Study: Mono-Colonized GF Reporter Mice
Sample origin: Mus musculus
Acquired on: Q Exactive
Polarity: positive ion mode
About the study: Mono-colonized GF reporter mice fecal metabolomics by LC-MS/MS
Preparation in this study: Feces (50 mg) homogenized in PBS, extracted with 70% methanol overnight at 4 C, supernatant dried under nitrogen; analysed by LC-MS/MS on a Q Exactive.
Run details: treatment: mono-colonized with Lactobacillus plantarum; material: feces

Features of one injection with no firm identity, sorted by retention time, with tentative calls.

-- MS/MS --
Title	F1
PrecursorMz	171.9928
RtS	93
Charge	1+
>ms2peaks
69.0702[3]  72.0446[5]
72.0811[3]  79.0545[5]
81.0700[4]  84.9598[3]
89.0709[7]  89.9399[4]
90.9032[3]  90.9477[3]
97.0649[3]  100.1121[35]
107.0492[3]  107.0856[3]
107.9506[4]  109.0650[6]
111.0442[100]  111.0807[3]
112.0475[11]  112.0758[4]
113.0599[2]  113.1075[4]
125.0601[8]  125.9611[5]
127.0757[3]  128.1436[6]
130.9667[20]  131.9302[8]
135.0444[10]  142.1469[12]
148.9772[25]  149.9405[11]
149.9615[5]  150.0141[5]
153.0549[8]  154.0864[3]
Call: Likely iron adduct ion: FeC4H8N2O2+. This scan alone may not settle the call.

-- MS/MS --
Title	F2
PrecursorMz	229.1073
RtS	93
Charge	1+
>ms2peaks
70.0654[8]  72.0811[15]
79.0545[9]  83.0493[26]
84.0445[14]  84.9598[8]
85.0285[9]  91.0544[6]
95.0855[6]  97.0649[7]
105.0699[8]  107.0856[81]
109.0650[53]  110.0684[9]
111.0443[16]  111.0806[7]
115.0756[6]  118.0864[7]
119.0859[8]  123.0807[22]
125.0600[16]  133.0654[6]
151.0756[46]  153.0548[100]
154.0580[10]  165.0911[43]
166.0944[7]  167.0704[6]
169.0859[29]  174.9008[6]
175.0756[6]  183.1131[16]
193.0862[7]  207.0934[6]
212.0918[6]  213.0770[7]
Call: Fragment formulas: 153.0548 C8H9O3+, 109.0650 C7H9O+, 107.0856 C8H11+. Ion C11H17O5+, likely [M+H]+ of C11H16O5; structure open.

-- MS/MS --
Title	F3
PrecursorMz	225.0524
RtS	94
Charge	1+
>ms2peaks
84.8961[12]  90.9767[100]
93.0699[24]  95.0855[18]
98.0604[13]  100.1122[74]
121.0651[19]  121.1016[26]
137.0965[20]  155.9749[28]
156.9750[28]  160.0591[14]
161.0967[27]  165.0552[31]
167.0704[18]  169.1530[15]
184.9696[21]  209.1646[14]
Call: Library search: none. Formula: undetermined. By mass alone: 121.0651 C8H9O+, 98.0604 C5H8NO+.
